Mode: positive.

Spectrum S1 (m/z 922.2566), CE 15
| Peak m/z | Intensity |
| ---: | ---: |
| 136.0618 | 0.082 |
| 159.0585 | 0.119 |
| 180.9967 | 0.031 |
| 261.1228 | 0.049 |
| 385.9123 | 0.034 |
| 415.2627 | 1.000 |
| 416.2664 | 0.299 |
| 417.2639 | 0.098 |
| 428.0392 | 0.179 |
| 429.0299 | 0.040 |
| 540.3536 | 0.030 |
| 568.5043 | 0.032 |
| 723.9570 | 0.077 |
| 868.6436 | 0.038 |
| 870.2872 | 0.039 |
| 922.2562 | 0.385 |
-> Tentatively decanoyl-CoA, CCCCCCCCCC(=O)SCCNC(=O)CCNC(=O)C(O)C(C)(C)COP(=O)(O)OP(=O)(O)OCC1OC(n2cnc3c(N)ncnc32)C(O)C1OP(=O)(O)O (C31H54N7O17P3S, [M+H]+). Class: Fatty Acyls. (p = 0.51). It comes off at 8.9 min.
Structure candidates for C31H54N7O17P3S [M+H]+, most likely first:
decanoyl-CoA, CCCCCCCCCC(=O)SCCNC(=O)CCNC(=O)C(O)C(C)(C)COP(=O)(O)OP(=O)(O)OCC1OC(n2cnc3c(N)ncnc32)C(O)C1OP(=O)(O)O: 0.51
CCC(C)CCCCCC(=O)SCCNC(=O)CCNC(=O)C(O)C(C)(C)COP(=O)(O)OP(=O)(O)OCC1OC(n2cnc3c(N)ncnc32)C(O)C1OP(=O)(O)O: 0.06
CC(C)CCCCCCC(=O)SCCNC(=O)CCNC(=O)C(O)C(C)(C)COP(=O)(O)OP(=O)(O)OCC1OC(n2cnc3c(N)ncnc32)C(O)C1OP(=O)(O)O: 0.06
CCCCCC(C)CCC(=O)SCCNC(=O)CCNC(=O)C(O)C(C)(C)COP(=O)(O)OP(=O)(O)OCC1OC(n2cnc3c(N)ncnc32)C(O)C1OP(=O)(O)O: 0.06
CCCC(C)CCCCC(=O)SCCNC(=O)CCNC(=O)C(O)C(C)(C)COP(=O)(O)OP(=O)(O)OCC1OC(n2cnc3c(N)ncnc32)C(O)C1OP(=O)(O)O: 0.05
something else: 0.26
Fragment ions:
922.2562 precursor
159.0585 C6H11N2OS+

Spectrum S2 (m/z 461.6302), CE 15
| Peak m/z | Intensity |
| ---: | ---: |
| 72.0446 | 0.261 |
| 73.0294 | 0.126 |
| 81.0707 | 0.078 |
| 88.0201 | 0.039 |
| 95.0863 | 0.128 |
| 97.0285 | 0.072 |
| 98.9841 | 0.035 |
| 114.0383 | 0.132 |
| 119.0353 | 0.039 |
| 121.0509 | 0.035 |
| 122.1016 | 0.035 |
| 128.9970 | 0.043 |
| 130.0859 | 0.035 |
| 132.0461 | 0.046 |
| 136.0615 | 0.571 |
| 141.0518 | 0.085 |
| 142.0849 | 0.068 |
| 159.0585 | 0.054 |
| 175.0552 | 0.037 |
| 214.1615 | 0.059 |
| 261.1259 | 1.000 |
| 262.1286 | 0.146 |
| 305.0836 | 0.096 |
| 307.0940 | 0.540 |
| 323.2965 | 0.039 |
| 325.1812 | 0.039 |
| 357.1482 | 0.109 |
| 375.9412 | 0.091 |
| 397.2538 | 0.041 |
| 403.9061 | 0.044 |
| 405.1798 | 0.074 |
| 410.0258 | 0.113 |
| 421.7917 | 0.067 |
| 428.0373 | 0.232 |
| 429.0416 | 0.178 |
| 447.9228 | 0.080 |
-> Likely multiply charged ion. Another ion of the same compound would help confirm this. (p = 0.90). It comes off at 8.9 min.

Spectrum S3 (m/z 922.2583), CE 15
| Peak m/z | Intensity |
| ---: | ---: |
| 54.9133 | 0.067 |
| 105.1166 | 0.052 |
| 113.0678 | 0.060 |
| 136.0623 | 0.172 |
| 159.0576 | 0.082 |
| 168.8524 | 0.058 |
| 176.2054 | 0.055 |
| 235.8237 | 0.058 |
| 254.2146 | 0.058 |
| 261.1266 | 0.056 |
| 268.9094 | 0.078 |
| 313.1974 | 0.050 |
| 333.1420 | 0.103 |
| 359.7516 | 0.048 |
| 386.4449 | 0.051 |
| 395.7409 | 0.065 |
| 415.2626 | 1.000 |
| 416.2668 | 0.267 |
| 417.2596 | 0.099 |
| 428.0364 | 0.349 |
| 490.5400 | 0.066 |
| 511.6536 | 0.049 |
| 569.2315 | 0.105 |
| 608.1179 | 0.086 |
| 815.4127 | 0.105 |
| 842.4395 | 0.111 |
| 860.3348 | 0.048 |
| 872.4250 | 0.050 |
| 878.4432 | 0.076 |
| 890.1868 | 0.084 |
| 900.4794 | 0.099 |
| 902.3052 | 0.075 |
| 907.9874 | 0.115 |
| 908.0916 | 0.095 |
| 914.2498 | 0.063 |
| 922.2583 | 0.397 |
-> Tentatively CCC(C)CCCCCC(=O)SCCNC(=O)CCNC(=O)C(O)C(C)(C)COP(=O)(O)OP(=O)(O)OCC1OC(n2cnc3c(N)ncnc32)C(O)C1OP(=O)(O)O or a related isomer (C31H54N7O17P3S, [M+H]+). Class: Fatty Acyls. (p = 0.53). It comes off at 8.9 min.
Structure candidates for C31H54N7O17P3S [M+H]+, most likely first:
decanoyl-CoA, CCCCCCCCCC(=O)SCCNC(=O)CCNC(=O)C(O)C(C)(C)COP(=O)(O)OP(=O)(O)OCC1OC(n2cnc3c(N)ncnc32)C(O)C1OP(=O)(O)O: 0.30
3-methylnonanoyl-CoA, CCCCCCC(C)CC(=O)SCCNC(=O)CCNC(=O)C(O)C(C)(C)COP(=O)(O)OP(=O)(O)OCC1OC(n2cnc3c(N)ncnc32)C(O)C1OP(=O)(O)O: 0.21
CC(C)CCCCCCC(=O)SCCNC(=O)CCNC(=O)C(O)C(C)(C)COP(=O)(O)OP(=O)(O)OCC1OC(n2cnc3c(N)ncnc32)C(O)C1OP(=O)(O)O: 0.13
CCC(C)CCCCCC(=O)SCCNC(=O)CCNC(=O)C(O)C(C)(C)COP(=O)(O)OP(=O)(O)OCC1OC(n2cnc3c(N)ncnc32)C(O)C1OP(=O)(O)O: 0.06
something else: 0.30

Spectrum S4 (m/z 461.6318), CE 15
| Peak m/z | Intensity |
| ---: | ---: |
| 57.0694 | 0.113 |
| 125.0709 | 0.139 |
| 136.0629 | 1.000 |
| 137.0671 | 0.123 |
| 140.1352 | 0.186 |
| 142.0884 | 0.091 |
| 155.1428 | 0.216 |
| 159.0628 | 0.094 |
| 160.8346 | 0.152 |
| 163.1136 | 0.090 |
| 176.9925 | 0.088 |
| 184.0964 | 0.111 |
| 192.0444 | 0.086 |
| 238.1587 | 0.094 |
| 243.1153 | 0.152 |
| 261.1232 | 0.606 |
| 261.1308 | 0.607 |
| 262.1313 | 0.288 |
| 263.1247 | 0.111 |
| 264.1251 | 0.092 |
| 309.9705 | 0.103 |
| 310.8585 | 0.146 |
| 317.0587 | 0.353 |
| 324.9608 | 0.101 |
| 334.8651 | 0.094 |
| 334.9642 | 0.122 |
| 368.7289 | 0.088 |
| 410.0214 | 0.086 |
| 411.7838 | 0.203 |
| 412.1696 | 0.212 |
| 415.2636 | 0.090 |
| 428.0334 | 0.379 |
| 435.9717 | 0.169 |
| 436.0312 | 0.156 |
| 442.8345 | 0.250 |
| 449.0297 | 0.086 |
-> Likely multiply charged ion. Another ion of the same compound would help confirm this. (p = 0.90). It comes off at 8.9 min.

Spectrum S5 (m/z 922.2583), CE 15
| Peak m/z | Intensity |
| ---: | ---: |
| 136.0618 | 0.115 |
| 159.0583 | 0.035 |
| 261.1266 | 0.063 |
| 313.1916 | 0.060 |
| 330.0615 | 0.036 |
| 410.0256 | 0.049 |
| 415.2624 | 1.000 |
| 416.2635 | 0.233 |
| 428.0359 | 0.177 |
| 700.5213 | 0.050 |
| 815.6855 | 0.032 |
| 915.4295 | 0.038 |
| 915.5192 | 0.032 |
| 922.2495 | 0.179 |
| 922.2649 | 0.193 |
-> Tentatively decanoyl-CoA, CCCCCCCCCC(=O)SCCNC(=O)CCNC(=O)C(O)C(C)(C)COP(=O)(O)OP(=O)(O)OCC1OC(n2cnc3c(N)ncnc32)C(O)C1OP(=O)(O)O (C31H54N7O17P3S, [M+H]+). Class: Fatty Acyls. (p = 0.52). It comes off at 8.9 min.
Structure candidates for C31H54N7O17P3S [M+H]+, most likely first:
decanoyl-CoA, CCCCCCCCCC(=O)SCCNC(=O)CCNC(=O)C(O)C(C)(C)COP(=O)(O)OP(=O)(O)OCC1OC(n2cnc3c(N)ncnc32)C(O)C1OP(=O)(O)O: 0.52
CCC(C)CCCCCC(=O)SCCNC(=O)CCNC(=O)C(O)C(C)(C)COP(=O)(O)OP(=O)(O)OCC1OC(n2cnc3c(N)ncnc32)C(O)C1OP(=O)(O)O: 0.06
CC(C)CCCCCCC(=O)SCCNC(=O)CCNC(=O)C(O)C(C)(C)COP(=O)(O)OP(=O)(O)OCC1OC(n2cnc3c(N)ncnc32)C(O)C1OP(=O)(O)O: 0.06
CCCCCC(C)CCC(=O)SCCNC(=O)CCNC(=O)C(O)C(C)(C)COP(=O)(O)OP(=O)(O)OCC1OC(n2cnc3c(N)ncnc32)C(O)C1OP(=O)(O)O: 0.06
CCCC(C)CCCCC(=O)SCCNC(=O)CCNC(=O)C(O)C(C)(C)COP(=O)(O)OP(=O)(O)OCC1OC(n2cnc3c(N)ncnc32)C(O)C1OP(=O)(O)O: 0.05
something else: 0.25

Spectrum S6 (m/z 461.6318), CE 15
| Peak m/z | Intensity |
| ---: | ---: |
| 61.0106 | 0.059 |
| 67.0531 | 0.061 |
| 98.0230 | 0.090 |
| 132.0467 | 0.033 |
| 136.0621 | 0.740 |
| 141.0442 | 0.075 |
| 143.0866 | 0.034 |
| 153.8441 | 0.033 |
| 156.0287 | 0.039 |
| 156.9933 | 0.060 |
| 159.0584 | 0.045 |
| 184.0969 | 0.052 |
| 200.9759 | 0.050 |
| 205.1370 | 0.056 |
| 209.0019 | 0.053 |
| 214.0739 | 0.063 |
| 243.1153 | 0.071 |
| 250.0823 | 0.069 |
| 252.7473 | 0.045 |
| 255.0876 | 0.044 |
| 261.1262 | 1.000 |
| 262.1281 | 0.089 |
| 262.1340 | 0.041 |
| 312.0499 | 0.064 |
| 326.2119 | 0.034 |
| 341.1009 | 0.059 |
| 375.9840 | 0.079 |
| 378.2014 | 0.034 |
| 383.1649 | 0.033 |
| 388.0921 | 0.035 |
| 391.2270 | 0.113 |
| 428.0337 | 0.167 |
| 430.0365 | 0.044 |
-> Likely multiply charged ion. Another ion of the same compound would help confirm this. (p = 0.90). It comes off at 8.9 min.

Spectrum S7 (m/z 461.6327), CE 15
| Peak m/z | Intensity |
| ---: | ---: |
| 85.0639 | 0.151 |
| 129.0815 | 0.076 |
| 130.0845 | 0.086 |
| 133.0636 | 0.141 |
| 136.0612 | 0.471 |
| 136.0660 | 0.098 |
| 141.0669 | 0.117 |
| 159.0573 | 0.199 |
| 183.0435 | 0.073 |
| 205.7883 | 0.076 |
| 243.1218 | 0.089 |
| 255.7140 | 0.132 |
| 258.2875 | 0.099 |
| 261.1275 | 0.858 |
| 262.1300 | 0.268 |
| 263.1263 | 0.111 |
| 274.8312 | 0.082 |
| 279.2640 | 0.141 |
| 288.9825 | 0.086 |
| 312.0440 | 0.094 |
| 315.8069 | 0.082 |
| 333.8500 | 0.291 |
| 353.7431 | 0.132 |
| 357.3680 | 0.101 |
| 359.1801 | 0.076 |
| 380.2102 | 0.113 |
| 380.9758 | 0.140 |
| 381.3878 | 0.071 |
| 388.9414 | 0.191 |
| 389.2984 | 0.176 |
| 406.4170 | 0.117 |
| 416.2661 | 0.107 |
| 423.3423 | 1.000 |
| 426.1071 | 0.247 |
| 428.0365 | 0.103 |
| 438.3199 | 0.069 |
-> Likely multiply charged ion. Another ion of the same compound would help confirm this. (p = 0.90). It comes off at 8.9 min.

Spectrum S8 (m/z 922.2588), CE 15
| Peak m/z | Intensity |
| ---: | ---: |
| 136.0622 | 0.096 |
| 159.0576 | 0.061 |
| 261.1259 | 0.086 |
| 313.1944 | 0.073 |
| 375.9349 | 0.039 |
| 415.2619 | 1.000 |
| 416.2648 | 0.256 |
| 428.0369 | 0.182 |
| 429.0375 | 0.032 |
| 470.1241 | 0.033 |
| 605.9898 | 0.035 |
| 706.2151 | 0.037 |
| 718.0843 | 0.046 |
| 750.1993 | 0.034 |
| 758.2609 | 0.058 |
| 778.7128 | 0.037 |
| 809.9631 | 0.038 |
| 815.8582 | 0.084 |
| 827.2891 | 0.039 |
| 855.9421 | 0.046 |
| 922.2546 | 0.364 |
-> Tentatively decanoyl-CoA, CCCCCCCCCC(=O)SCCNC(=O)CCNC(=O)C(O)C(C)(C)COP(=O)(O)OP(=O)(O)OCC1OC(n2cnc3c(N)ncnc32)C(O)C1OP(=O)(O)O (C31H54N7O17P3S, [M+H]+). Class: Fatty Acyls. (p = 0.51). It comes off at 8.9 min.
Structure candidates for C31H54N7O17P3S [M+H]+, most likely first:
decanoyl-CoA, CCCCCCCCCC(=O)SCCNC(=O)CCNC(=O)C(O)C(C)(C)COP(=O)(O)OP(=O)(O)OCC1OC(n2cnc3c(N)ncnc32)C(O)C1OP(=O)(O)O: 0.51
CCC(C)CCCCCC(=O)SCCNC(=O)CCNC(=O)C(O)C(C)(C)COP(=O)(O)OP(=O)(O)OCC1OC(n2cnc3c(N)ncnc32)C(O)C1OP(=O)(O)O: 0.06
CC(C)CCCCCCC(=O)SCCNC(=O)CCNC(=O)C(O)C(C)(C)COP(=O)(O)OP(=O)(O)OCC1OC(n2cnc3c(N)ncnc32)C(O)C1OP(=O)(O)O: 0.06
CCCCCC(C)CCC(=O)SCCNC(=O)CCNC(=O)C(O)C(C)(C)COP(=O)(O)OP(=O)(O)OCC1OC(n2cnc3c(N)ncnc32)C(O)C1OP(=O)(O)O: 0.06
CCCC(C)CCCCC(=O)SCCNC(=O)CCNC(=O)C(O)C(C)(C)COP(=O)(O)OP(=O)(O)OCC1OC(n2cnc3c(N)ncnc32)C(O)C1OP(=O)(O)O: 0.05
something else: 0.26

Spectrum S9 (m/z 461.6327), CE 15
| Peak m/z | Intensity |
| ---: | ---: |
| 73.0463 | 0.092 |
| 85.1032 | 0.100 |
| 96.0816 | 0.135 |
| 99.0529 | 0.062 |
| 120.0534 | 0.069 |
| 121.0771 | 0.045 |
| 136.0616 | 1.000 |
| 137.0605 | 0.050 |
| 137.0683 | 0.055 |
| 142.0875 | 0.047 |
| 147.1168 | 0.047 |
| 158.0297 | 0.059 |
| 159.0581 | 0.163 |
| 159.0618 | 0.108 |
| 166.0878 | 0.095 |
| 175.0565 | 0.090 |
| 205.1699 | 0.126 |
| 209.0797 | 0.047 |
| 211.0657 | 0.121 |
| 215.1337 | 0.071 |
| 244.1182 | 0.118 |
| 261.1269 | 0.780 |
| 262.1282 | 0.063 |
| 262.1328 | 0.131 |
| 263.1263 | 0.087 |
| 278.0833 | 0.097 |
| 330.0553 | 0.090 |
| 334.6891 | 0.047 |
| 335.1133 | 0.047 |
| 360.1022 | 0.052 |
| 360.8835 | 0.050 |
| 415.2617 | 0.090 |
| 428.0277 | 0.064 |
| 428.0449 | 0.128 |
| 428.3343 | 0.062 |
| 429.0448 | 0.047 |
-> Likely multiply charged ion. Another ion of the same compound would help confirm this. (p = 0.90). It comes off at 8.9 min.

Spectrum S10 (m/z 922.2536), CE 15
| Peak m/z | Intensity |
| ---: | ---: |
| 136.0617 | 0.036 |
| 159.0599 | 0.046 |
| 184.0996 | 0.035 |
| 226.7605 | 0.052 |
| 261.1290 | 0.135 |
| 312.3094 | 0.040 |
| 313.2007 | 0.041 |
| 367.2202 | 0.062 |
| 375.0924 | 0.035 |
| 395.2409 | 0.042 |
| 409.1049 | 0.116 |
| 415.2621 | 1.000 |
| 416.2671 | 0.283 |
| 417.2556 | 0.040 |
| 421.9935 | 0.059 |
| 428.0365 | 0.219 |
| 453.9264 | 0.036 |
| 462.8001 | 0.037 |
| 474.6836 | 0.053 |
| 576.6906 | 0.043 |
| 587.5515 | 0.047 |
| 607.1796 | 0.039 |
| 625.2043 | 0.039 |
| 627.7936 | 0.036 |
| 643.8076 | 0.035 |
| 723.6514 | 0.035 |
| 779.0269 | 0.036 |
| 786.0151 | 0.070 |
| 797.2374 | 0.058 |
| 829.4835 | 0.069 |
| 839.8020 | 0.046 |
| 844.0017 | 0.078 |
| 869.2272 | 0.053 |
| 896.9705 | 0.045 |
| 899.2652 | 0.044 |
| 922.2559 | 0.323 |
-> Ion C31H55N7O17P3S+, likely [M+H]+ of C31H54N7O17P3S; structure open. (p = 0.90) The spectrum may be mixed. It comes off at 8.9 min.
Structure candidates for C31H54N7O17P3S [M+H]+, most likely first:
decanoyl-CoA, CCCCCCCCCC(=O)SCCNC(=O)CCNC(=O)C(O)C(C)(C)COP(=O)(O)OP(=O)(O)OCC1OC(n2cnc3c(N)ncnc32)C(O)C1OP(=O)(O)O: 0.46
3-methylnonanoyl-CoA, CCCCCCC(C)CC(=O)SCCNC(=O)CCNC(=O)C(O)C(C)(C)COP(=O)(O)OP(=O)(O)OCC1OC(n2cnc3c(N)ncnc32)C(O)C1OP(=O)(O)O: 0.18
CCCCC(C)CCCC(=O)SCCNC(=O)CCNC(=O)C(O)C(C)(C)COP(=O)(O)OP(=O)(O)OCC1OC(n2cnc3c(N)ncnc32)C(O)C1OP(=O)(O)O: 0.04
CCC(C)CCCCCC(=O)SCCNC(=O)CCNC(=O)C(O)C(C)(C)COP(=O)(O)OP(=O)(O)OCC1OC(n2cnc3c(N)ncnc32)C(O)C1OP(=O)(O)O: 0.03
something else: 0.29
Fragment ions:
922.2559 precursor
869.2272 C28H52N6O17P3S+ (loss of C3H3N)

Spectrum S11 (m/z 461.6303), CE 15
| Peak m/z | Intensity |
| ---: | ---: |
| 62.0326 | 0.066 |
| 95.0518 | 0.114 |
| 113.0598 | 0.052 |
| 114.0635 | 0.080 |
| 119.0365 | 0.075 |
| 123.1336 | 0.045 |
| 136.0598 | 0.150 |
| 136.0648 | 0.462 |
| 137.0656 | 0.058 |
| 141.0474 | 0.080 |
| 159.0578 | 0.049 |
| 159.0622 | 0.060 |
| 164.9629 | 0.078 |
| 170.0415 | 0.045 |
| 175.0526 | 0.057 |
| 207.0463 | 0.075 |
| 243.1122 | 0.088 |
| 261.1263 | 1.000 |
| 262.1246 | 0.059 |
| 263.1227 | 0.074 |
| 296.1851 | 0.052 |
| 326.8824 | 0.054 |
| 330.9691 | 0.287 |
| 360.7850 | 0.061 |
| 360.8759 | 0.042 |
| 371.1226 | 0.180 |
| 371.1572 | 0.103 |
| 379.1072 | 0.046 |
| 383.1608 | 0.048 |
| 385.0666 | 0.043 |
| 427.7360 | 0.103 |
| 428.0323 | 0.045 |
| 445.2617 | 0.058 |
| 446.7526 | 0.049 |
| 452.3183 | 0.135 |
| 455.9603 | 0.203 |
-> Likely multiply charged ion. Another ion of the same compound would help confirm this. (p = 0.90). It comes off at 8.9 min.

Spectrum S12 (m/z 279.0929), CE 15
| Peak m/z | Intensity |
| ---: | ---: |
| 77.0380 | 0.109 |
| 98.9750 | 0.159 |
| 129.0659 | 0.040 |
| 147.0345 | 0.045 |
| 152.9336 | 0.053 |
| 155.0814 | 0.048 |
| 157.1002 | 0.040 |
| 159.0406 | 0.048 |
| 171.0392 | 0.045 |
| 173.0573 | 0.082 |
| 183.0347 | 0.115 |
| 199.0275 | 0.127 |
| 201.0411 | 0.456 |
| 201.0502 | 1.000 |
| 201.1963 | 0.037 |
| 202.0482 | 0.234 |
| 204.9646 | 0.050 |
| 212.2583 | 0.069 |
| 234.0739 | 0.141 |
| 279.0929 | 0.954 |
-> Best ion formula, uncertain: C18H16OP+. This scan alone may not settle the call. Much of the strong signal is not assigned to this ion. It comes off at 8.9 min.

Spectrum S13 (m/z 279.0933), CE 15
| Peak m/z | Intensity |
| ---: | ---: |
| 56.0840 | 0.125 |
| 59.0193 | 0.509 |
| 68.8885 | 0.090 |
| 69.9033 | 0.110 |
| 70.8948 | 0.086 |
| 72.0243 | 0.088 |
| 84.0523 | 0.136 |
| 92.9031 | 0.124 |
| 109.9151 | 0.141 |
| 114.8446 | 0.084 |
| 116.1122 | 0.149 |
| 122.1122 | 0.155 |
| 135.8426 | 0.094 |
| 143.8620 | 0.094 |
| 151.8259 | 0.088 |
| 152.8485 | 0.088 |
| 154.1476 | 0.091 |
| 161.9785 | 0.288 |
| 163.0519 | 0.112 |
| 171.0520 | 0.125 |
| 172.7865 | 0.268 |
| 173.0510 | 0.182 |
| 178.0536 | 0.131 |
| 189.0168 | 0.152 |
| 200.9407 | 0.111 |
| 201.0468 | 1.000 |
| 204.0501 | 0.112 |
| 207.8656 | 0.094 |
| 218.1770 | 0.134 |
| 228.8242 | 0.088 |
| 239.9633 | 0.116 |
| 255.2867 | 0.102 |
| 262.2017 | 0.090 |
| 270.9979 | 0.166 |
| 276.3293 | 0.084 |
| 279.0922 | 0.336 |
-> Tentatively Triphenylphosphine oxide, O=P(c1ccccc1)(c1ccccc1)c1ccccc1 (C18H15OP, [M+H]+). Much of the strong signal is not assigned to this ion. It comes off at 9.0 min.

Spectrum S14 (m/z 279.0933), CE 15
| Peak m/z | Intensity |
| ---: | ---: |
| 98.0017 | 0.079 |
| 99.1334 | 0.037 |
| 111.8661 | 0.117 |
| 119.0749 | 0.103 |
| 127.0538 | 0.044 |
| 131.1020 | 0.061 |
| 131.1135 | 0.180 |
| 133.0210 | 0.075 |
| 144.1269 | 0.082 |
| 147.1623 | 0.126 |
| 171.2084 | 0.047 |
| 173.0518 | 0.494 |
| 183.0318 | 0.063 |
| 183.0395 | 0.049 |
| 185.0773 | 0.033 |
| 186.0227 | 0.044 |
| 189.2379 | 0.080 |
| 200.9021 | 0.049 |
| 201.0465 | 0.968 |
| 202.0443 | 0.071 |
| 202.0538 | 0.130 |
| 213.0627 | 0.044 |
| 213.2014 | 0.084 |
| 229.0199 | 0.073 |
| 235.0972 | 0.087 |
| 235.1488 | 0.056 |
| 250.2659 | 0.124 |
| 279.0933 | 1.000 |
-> Tentatively Triphenylphosphine oxide, O=P(c1ccccc1)(c1ccccc1)c1ccccc1 (C18H15OP, [M+H]+). Class: Benzene and substituted derivatives. (p = 0.61). It comes off at 9.0 min.
Structure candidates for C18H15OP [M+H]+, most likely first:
Triphenylphosphine oxide, O=P(c1ccccc1)(c1ccccc1)c1ccccc1: 0.61
something else: 0.39
Fragment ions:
279.0933 precursor
201.0465 C12H10OP+ (loss of C6H6)

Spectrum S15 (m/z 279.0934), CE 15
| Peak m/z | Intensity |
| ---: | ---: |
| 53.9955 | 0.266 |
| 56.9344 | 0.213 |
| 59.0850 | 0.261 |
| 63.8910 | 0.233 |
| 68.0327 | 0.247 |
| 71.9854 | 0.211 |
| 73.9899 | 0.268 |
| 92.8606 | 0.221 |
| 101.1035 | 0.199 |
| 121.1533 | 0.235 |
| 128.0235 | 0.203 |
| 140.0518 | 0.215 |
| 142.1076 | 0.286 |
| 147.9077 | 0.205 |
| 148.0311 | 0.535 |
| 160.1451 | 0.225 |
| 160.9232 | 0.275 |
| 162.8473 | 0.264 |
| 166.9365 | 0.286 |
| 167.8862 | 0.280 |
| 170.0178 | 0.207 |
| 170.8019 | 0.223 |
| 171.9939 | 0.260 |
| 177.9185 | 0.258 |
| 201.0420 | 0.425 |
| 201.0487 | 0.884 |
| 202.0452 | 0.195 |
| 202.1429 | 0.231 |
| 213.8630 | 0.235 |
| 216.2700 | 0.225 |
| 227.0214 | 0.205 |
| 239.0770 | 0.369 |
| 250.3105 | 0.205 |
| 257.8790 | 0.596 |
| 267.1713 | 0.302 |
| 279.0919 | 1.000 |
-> The ion is C18H16OP+. This scan alone may not settle the call. Much of the strong signal is not assigned to this ion. It comes off at 9.0 min.

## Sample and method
MS platform: Waters SYNAPT G2-S
